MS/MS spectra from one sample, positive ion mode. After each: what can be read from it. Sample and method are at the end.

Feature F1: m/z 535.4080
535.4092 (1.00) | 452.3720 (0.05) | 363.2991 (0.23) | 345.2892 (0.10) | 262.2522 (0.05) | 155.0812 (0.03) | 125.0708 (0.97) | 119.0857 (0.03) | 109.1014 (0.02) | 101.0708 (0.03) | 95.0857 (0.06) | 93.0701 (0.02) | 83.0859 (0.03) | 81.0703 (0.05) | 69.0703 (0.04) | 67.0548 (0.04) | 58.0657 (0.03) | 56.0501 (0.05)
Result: By mass alone: 125.0708 C6H9N2O+, 95.0857 C7H11+, 81.0703 C6H9+, 56.0501 C3H6N+. Tentative formulas, best first: C31H55N2O5+ (100% of fragment height). Observed at 1.3 min.

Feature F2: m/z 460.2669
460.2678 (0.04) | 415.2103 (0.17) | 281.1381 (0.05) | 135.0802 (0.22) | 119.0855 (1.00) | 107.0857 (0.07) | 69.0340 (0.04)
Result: Precursor loses C2H7N to 415.2103. By mass alone: 119.0855 C9H11+, 107.0857 C8H11+. Tentative formulas, best first: C26H38NO6+ (100% of fragment height). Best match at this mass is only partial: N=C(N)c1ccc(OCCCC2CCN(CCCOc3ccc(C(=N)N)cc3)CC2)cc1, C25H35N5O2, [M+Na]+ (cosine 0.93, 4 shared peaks). Observed at 0.7 min.

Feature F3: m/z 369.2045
342.7091 (0.03) | 327.0768 (0.05) | 313.1186 (0.27) | 310.2747 (0.03) | 264.1360 (0.03) | 221.0441 (0.06) | 179.0327 (0.03) | 133.1013 (0.03) | 133.0647 (0.03) | 119.0855 (1.00) C9H11+ | 117.0071 (0.03) | 100.0758 (0.11) | 83.0496 (0.32) C5H7O+
Result: Ion formula probably C23H29O4+. Confidence 0.59. Observed at 1.1 min.

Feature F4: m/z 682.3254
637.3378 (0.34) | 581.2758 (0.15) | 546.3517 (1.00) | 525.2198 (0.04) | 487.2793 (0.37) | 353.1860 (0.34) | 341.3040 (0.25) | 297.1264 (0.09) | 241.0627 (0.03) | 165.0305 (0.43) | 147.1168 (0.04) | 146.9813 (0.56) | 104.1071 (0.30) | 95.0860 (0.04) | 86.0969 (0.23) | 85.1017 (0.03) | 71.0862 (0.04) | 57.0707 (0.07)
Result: By mass alone: 104.1071 C5H14NO+, 86.0969 C5H12N+. Observed at 2.2 min.

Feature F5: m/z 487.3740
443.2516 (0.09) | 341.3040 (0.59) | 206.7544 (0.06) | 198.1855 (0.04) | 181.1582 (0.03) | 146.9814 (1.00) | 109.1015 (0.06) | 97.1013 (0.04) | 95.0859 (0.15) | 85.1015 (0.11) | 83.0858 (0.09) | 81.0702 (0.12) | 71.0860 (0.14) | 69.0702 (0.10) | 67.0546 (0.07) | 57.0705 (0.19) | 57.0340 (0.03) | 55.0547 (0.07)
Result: By mass alone: 109.1015 C8H13+, 95.0859 C7H11+, 85.1015 C6H13+, 83.0858 C6H11+, 81.0702 C6H9+, 71.0860 C5H11+, 69.0702 C5H9+, 67.0546 C5H7+, 57.0705 C4H9+, 55.0547 C4H7+. Observed at 2.4 min.

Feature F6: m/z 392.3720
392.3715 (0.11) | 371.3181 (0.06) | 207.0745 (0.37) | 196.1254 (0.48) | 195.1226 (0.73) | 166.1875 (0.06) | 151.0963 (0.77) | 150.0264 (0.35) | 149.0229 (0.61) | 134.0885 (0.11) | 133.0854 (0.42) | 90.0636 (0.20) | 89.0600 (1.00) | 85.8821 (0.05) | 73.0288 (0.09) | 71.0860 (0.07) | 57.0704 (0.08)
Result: Tentatively 2-[2-(2-hexadecoxyethoxy)ethoxy]ethanol, CCCCCCCCCCCCCCCCOCCOCCOCCO or a related isomer (C22H46O4, [M+NH4]+). Observed at 2.3 min.

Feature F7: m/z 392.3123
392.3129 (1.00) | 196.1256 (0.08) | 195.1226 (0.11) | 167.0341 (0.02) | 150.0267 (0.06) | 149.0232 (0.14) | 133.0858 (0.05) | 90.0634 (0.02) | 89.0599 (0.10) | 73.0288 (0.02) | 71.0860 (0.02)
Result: The ion is C22H43NNaO3+. This ion alone may not settle the call. Observed at 2.1 min.

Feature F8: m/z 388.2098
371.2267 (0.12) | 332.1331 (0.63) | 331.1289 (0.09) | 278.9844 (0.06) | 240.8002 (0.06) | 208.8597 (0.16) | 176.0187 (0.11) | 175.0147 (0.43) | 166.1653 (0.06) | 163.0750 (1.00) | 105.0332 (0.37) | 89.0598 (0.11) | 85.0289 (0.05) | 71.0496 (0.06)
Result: By mass alone: 89.0598 C4H9O2+, 85.0289 C4H5O2+, 71.0496 C4H7O+. Observed at 0.9 min.

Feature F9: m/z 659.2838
659.2856 (1.00) precursor | 460.2821 (0.07) | 459.2794 (0.05) | 391.1603 (0.01) | 177.1118 (0.03) | 134.0893 (0.02) | 133.0856 (0.12) | 90.0631 (0.03) | 89.0601 (0.21) | 87.0445 (0.01) C4H7O2+
Result: [M+Na]+ of C33H50O8P2; best candidate, uncertain: CC(C)(C)c1ccc(OP2(=O)OCC3(CO2)COP(=O)(Oc2ccc(C(C)(C)C)cc2C(C)(C)C)OC3)c(C(C)(C)C)c1. This ion alone may not settle the call. Confidence 0.57. Observed at 1.5 min.

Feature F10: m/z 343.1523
287.8744 (0.02) | 287.0659 (0.26) | 283.1086 (0.09) | 240.2314 (0.27) | 227.0456 (0.21) | 175.0150 (0.16) | 163.0749 (1.00) C10H11O2+ | 147.0802 (0.04) | 129.0697 (0.09) C10H9+ | 105.0336 (0.86) C7H5O+ | 83.0495 (0.70) C5H7O+ | 57.0706 (0.03) | 55.0550 (0.03)
Result: [M+H]+ of C20H22O5; probably Di(propylene glycol) dibenzoate, CC(COCC(C)OC(=O)c1ccccc1)OC(=O)c1ccccc1 or a near isomer. Confidence 0.71. Observed at 0.9 min.
Structure candidates for C20H22O5 [M+H]+, most likely first: Di(propylene glycol) dibenzoate, CC(COCC(C)OC(=O)c1ccccc1)OC(=O)c1ccccc1, p=32%; 2-(2-benzoyloxypropoxy)propyl benzoate, CC(COC(=O)c1ccccc1)OCC(C)OC(=O)c1ccccc1, p=17%; 3-(3-benzoyloxypropoxy)propyl benzoate, O=C(OCCCOCCCOC(=O)c1ccccc1)c1ccccc1, p=6%; other, p=45%

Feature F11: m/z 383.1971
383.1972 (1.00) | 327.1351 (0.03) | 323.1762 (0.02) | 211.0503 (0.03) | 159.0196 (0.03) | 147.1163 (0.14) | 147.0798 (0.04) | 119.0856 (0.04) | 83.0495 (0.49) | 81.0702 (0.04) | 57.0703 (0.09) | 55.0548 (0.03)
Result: By mass alone: 147.1163 C11H15+, 119.0856 C9H11+, 83.0495 C5H7O+, 81.0702 C6H9+, 57.0703 C4H9+, 55.0548 C4H7+. Observed at 1.7 min.

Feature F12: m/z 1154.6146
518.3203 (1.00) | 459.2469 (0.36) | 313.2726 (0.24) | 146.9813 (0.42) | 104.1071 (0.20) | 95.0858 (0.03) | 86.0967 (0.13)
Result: By mass alone: 104.1071 C5H14NO+, 86.0967 C5H12N+. Observed at 1.5 min.

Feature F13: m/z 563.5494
551.9935 (0.06) | 532.1310 (0.06) | 452.8966 (0.06) | 282.2784 (1.00) C18H36NO+ | 138.0208 (0.06) | 108.9649 (0.06) | 104.1071 (0.10) C5H14NO+ | 97.1013 (0.09) C7H13+ | 91.9602 (0.05) | 83.0860 (0.10) C6H11+ | 69.0705 (0.08) C5H9+ | 56.9227 (0.06)
Result: Ion formula probably C36H71N2O2+. Confidence 0.86. Observed at 2.4 min.

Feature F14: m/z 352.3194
352.3198 (0.75) precursor | 335.2933 (1.00) | 317.2823 (0.10) | 137.1321 (0.09) C10H17+ | 135.1165 (0.07) C10H15+ | 123.1166 (0.19) C9H15+ | 121.1010 (0.10) C9H13+ | 109.1012 (0.33) C8H13+ | 97.1014 (0.09) C7H13+ | 95.0858 (0.66) C7H11+ | 93.0701 (0.09) C7H9+ | 83.0859 (0.15) C6H11+ | 81.0703 (0.60) C6H9+ | 71.0860 (0.10) C5H11+ | 69.0704 (0.17) C5H9+ | 67.0547 (0.36) C5H7+ | 57.0705 (0.10) C4H9+ | 55.0548 (0.08) C4H7+
Result: The ion is C22H42NO2+. Confidence 1.00. Observed at 1.6 min.

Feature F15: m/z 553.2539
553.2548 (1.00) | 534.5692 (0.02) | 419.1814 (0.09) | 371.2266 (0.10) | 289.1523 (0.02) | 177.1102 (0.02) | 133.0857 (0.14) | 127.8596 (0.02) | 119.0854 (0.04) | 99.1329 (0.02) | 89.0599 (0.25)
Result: By mass alone: 133.0857 C6H13O3+, 119.0854 C9H11+, 89.0599 C4H9O2+. Observed at 1.6 min.

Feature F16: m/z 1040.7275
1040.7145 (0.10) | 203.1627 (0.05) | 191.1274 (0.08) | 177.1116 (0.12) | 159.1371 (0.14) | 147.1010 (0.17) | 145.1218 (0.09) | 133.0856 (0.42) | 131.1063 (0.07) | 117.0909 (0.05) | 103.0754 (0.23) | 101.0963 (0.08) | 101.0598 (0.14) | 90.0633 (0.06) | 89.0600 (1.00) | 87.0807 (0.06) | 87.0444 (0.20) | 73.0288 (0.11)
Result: By mass alone: 117.0909 C6H13O2+, 103.0754 C5H11O2+, 101.0963 C6H13O+, 101.0598 C5H9O2+, 89.0600 C4H9O2+, 87.0807 C5H11O+, 87.0444 C4H7O2+, 73.0288 C3H5O2+. Observed at 0.8 min.

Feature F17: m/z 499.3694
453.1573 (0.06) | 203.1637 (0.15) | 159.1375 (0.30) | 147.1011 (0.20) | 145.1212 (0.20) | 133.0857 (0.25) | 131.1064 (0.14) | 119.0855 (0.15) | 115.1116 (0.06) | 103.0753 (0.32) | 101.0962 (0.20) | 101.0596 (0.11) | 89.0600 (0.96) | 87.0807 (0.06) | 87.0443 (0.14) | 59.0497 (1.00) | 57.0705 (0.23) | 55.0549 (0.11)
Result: By mass alone: 133.0857 C6H13O3+, 131.1064 C7H15O2+, 119.0855 C9H11+, 115.1116 C7H15O+, 103.0753 C5H11O2+, 101.0962 C6H13O+, 101.0596 C5H9O2+, 89.0600 C4H9O2+, 87.0807 C5H11O+, 87.0443 C4H7O2+, 59.0497 C3H7O+, 57.0705 C4H9+, 55.0549 C4H7+. Observed at 0.9 min.

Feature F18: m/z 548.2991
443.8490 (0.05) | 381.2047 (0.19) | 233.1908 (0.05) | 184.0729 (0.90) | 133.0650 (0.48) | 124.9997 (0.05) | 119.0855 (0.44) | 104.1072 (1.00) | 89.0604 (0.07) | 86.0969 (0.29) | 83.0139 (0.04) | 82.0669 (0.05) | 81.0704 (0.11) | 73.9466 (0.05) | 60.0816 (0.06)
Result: By mass alone: 119.0855 C9H11+, 104.1072 C5H14NO+, 86.0969 C5H12N+, 81.0704 C6H9+. Observed at 1.9 min.

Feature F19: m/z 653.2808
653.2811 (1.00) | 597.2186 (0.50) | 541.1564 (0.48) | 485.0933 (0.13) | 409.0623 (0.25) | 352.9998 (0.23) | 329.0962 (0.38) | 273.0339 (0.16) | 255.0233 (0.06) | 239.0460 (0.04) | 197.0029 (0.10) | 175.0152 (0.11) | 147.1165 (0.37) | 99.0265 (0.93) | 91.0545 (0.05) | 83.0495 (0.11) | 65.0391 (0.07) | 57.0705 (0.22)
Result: By mass alone: 147.1165 C11H15+, 91.0545 C7H7+, 83.0495 C5H7O+, 65.0391 C5H5+, 57.0705 C4H9+. Observed at 2.2 min.

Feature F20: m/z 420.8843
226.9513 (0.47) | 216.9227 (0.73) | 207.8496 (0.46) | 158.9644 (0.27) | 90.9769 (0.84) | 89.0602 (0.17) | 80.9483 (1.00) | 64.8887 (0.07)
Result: Likely inorganic or metal-containing ion. Confidence 0.80. Observed at 0.6 min.

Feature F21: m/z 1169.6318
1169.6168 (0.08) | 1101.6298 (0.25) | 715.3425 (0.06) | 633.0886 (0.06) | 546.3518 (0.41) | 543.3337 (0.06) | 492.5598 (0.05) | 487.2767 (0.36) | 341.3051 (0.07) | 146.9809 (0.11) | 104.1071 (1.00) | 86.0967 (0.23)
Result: By mass alone: 104.1071 C5H14NO+, 86.0967 C5H12N+. Observed at 2.5 min.

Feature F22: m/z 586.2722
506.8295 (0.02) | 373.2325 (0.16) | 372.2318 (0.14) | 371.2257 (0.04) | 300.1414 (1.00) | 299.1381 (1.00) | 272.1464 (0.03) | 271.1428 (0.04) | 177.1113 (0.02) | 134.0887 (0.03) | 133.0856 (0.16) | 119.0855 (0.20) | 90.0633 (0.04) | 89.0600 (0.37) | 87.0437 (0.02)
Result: By mass alone: 119.0855 C9H11+, 89.0600 C4H9O2+. Observed at 2.1 min.

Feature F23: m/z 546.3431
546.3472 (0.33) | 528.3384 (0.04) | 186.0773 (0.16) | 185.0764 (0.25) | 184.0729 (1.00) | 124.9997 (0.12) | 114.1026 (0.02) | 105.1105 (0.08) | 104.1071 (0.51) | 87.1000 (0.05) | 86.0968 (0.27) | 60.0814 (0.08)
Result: By mass alone: 104.1071 C5H14NO+, 86.0968 C5H12N+, 60.0814 C3H10N+. Observed at 1.1 min.

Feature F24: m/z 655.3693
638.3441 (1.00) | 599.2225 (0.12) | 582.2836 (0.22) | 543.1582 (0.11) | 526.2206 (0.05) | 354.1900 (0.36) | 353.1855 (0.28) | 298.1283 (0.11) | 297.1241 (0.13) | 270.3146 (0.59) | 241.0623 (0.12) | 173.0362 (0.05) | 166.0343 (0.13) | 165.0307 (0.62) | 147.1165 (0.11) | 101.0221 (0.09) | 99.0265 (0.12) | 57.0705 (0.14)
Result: Precursor loses NH3 to 638.3441. By mass alone: 147.1165 C11H15+, 57.0705 C4H9+. Tentative formulas, best first: C38H52N2NaO6+ (82% of fragment height). Observed at 2.3 min.

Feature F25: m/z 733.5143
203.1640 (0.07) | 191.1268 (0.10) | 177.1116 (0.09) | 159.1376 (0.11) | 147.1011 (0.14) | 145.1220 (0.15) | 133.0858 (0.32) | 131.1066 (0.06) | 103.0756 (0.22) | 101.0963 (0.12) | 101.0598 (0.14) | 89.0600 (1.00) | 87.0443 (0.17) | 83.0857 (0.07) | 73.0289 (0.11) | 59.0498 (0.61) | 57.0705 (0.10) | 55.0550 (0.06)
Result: By mass alone: 133.0858 C6H13O3+, 131.1066 C7H15O2+, 103.0756 C5H11O2+, 101.0963 C6H13O+, 101.0598 C5H9O2+, 89.0600 C4H9O2+, 87.0443 C4H7O2+, 83.0857 C6H11+, 73.0289 C3H5O2+, 59.0498 C3H7O+, 57.0705 C4H9+. Observed at 0.8 min.

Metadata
Sample origin: Homo sapiens
MS platform: Q-Exactive HF
Time: before training
Treatment: before mindfulness training (control)
Study: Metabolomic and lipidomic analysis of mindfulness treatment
